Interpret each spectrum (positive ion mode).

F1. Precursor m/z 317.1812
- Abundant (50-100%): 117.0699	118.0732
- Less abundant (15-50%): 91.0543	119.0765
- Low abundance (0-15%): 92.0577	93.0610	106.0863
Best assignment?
Small ions: 117.0699 C9H9+, 91.0543 C7H7+. Often a marker: 91.0543 (benzyl or tropylium); isomers are possible. Retention time: 15.5 min.

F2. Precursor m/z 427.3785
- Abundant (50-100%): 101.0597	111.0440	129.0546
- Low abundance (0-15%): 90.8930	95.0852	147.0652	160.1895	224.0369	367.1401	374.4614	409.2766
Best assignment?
Ion C26H51O4+, likely [M+H]+ of C26H50O4; structure open. Likely class: Fatty Acyls. Estimated probability 0.99. Retention time: 14.9 min.
Annotated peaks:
- 101.0597 C5H9O2+
- 111.0440 C6H7O2+
- 129.0546 C6H9O3+
- 147.0652 C6H11O4+
Candidates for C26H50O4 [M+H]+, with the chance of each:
- 0.21 bis(8-methylnonyl) hexanedioate, CC(C)CCCCCCCOC(=O)CCCCC(=O)OCCCCCCCC(C)C
- 0.08 didecyl hexanedioate, CCCCCCCCCCOC(=O)CCCCC(=O)OCCCCCCCCCC
- 0.03 bis(5-methyl-2-propan-2-ylhexyl) hexanedioate, CC(C)CCC(COC(=O)CCCCC(=O)OCC(CCC(C)C)C(C)C)C(C)C
- 0.68 none of these

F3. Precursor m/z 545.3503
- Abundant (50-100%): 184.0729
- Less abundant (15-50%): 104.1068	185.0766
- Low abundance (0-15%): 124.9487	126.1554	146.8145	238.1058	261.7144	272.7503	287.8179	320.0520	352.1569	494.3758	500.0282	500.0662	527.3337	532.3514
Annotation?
Ion formula probably C31H50N2O4P+. Another ion of the same compound would help confirm this. Estimated probability 0.67. Retention time: 15.0 min.
Annotated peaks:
- 104.1068 C5H14NO+
- 184.0729 C5H15NO4P+

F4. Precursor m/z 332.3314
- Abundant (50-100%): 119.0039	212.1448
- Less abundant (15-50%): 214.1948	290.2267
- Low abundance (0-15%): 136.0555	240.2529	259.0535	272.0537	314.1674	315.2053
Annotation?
Composition C23H42N+; not identified further. A better scan would help confirm this. Retention time: 15.8 min.

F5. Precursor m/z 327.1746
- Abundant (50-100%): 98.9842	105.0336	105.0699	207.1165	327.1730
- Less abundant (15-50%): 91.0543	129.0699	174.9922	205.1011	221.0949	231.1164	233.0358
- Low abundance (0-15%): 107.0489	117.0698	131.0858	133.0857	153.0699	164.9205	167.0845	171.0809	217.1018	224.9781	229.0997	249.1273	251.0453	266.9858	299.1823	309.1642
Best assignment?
Ion C24H23O+, likely [M+H]+ of C24H22O; structure open. Estimated probability 0.78. Retention time: 15.3 min.
Annotated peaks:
- 91.0543 C7H7+
- 105.0336 C7H5O+
- 105.0699 C8H9+
- 107.0489 C7H7O+
- 117.0698 C9H9+
- 129.0699 C10H9+
- 131.0858 C10H11+
- 153.0699 C12H9+
- 167.0845 C13H11+
- 171.0809 C12H11O+
- 205.1011 C16H13+
- 207.1165 C16H15+
- 217.1018 C17H13+
- 221.0949 C16H13O+
- 231.1164 C18H15+ (loss of C6H8O)
- 249.1273 C18H17O+ (loss of C6H6)
- 309.1642 C24H21+ (loss of H2O)
- 327.1730 C24H23O+ (precursor)

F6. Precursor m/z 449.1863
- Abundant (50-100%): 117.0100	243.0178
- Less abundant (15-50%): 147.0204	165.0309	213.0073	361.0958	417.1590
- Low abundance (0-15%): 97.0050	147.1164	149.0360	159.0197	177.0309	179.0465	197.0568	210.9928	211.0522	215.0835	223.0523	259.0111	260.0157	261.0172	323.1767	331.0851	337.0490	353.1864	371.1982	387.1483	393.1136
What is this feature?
Ion formula probably C20H35O7P2+. Estimated probability 0.58. Retention time: 15.4 min.
Annotated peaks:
- 97.0050 CH6O3P+
- 147.0204 C5H8O3P+
- 149.0360 C5H10O3P+
- 165.0309 C5H10O4P+
- 179.0465 C6H12O4P+
- 213.0073 C5H11O5P2+
- 243.0178 C6H13O6P2+
- 353.1864 C19H30O4P+ (loss of CH5O3P)
- 361.0958 C15H23O6P2+ (loss of C5H12O)
- 387.1483 C18H29O5P2+ (loss of C2H6O2)
- 417.1590 C19H31O6P2+ (loss of CH4O)

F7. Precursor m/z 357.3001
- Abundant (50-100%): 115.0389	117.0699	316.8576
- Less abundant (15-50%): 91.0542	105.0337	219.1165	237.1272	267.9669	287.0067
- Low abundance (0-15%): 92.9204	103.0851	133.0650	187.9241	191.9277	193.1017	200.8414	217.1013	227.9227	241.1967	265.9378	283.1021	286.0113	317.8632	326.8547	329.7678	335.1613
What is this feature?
Ion formula probably C21H41O4+. Estimated probability 0.62. Retention time: 16.0 min.
Annotated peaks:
- 91.0542 C7H7+
- 105.0337 C7H5O+
- 115.0389 C5H7O3+
- 117.0699 C9H9+
- 133.0650 C9H9O+

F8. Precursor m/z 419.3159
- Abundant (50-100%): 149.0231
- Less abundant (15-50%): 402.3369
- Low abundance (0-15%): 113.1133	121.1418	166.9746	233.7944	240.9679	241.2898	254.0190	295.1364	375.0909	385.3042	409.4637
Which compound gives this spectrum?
Ion formula probably C26H43O4+. Likely class: Benzene and substituted derivatives. Estimated probability 0.84. Retention time: 15.6 min.
Annotated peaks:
- 149.0231 C8H5O3+
- 241.2898 C17H37+

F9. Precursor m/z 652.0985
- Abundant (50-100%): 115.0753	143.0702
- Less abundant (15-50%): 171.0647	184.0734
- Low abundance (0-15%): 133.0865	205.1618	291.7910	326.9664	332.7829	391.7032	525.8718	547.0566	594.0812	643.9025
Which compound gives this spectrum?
Small ions: 143.0702 C7H11O3+, 133.0865 C6H13O3+, 115.0753 C6H11O2+. Retention time: 16.2 min.

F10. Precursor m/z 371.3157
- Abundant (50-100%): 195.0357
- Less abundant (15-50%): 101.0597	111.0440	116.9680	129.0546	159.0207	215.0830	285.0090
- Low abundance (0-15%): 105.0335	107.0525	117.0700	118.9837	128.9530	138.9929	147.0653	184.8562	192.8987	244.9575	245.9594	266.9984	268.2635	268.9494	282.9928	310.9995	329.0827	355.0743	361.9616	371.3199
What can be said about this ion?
Composition C22H43O4+; not identified further. Some main peaks are unassigned, so the spectrum may be mixed. Retention time: 14.9 min.

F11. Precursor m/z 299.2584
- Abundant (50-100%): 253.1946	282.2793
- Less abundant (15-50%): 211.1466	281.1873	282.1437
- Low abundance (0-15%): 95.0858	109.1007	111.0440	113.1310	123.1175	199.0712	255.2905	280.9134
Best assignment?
Ion formula probably C18H35O3+. This spectrum alone may not be enough to confirm it. Retention time: 14.7 min.

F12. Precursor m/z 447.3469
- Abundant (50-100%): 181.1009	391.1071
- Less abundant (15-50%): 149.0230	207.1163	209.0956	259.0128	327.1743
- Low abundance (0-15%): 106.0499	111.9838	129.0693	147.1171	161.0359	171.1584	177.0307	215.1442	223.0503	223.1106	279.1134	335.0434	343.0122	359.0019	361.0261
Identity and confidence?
Ion formula probably C28H47O4+. Likely class: Benzene and substituted derivatives. Estimated probability 0.54. Retention time: 16.0 min.
Annotated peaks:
- 129.0693 C10H9+
- 147.1171 C11H15+
- 149.0230 C8H5O3+
- 181.1009 C14H13+
- 207.1163 C16H15+
- 209.0956 C15H13O+
- 223.1106 C16H15O+

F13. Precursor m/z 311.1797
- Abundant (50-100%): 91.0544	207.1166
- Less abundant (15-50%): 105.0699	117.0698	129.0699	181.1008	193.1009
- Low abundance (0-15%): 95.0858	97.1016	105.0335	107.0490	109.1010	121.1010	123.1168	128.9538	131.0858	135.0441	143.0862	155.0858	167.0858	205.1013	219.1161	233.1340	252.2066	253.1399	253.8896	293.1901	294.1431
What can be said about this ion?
Ion formula probably C24H23+. Estimated probability 0.50. Retention time: 14.6 min.
Annotated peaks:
- 91.0544 C7H7+
- 95.0858 C7H11+
- 97.1016 C7H13+
- 105.0699 C8H9+
- 109.1010 C8H13+
- 117.0698 C9H9+
- 123.1168 C9H15+
- 129.0699 C10H9+
- 143.0862 C11H11+
- 155.0858 C12H11+
- 167.0858 C13H11+
- 181.1008 C14H13+
- 193.1009 C15H13+
- 205.1013 C16H13+
- 207.1166 C16H15+
- 219.1161 C17H15+ (loss of C7H8)

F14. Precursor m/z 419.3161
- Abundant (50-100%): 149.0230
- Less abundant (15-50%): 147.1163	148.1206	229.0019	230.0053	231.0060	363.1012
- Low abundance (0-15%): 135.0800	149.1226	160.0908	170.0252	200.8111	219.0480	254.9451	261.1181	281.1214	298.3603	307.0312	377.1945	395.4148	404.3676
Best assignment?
Ion C26H43O4+, likely [M+H]+ of C26H42O4; structure open. Retention time: 14.5 min.

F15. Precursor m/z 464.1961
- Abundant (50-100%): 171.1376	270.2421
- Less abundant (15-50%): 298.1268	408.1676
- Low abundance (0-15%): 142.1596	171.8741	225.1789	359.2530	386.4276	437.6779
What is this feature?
Ranked ion formulas (unconfirmed): C20H34NO9S+, score 0.09. Small ions: 142.1596 C9H20N+. Retention time: 14.0 min.

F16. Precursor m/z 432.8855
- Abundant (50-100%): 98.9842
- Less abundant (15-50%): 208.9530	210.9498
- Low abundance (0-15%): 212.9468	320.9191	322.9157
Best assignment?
Likely inorganic or metal-containing ion. Estimated probability 0.80. Retention time: 15.9 min.

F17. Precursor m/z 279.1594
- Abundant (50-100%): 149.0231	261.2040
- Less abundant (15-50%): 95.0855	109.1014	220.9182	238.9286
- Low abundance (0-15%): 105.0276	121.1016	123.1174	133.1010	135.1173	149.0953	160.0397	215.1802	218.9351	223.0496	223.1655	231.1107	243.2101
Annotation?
Ion C16H23O4+, likely [M+H]+ of C16H22O4; structure open. Likely class: Benzene and substituted derivatives. Estimated probability 0.83. Retention time: 15.0 min.
Annotated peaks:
- 95.0855 C7H11+
- 109.1014 C8H13+
- 121.1016 C9H13+
- 123.1174 C9H15+
- 133.1010 C10H13+
- 135.1173 C10H15+
- 149.0231 C8H5O3+
- 149.0953 C10H13O+
Candidates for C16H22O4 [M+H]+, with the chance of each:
- 0.09 Dibutyl phthalate, CCCCOC(=O)c1ccccc1C(=O)OCCCC
- 0.03 Diisobutyl phthalate, CC(C)COC(=O)c1ccccc1C(=O)OCC(C)C
- 0.88 none of these

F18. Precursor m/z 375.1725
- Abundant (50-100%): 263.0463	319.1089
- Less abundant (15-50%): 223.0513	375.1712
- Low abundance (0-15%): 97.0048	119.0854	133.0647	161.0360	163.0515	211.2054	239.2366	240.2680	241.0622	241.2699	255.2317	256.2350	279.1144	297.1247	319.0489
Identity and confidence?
Ranked ion formulas (unconfirmed): C21H28O4P+, score 0.72; C22H28ClO3+, score 0.12. The first would be C21H27O4P as [M+H]+. Assuming C21H28O4P+: fragments: 319.1089 C17H20O4P+, 297.1247 C15H22O4P+, 279.1144 C15H20O3P+, 263.0463 C13H12O4P+, 223.0513 C11H12O3P+. Neutral losses: C4H8 to 319.1089. Retention time: 14.5 min.

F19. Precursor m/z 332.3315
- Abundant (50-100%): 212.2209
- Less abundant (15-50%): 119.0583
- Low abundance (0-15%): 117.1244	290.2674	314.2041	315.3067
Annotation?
Ion formula probably C23H42N+. Retention time: 14.6 min.

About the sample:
Sample origin: Homo sapiens
Mass spectrometer: LTQ Orbitrap Velos
Sample: extract: MPLEx chloroform/methanol, organic phase (lipids); method: lipidomics LC-MS/MS, positive mode, C18 column, LTQ Orbitrap Velos; strain: Calu-3; material: cultured lung cells, lipid extract; treatment: mock infection; time: 7 h
Project: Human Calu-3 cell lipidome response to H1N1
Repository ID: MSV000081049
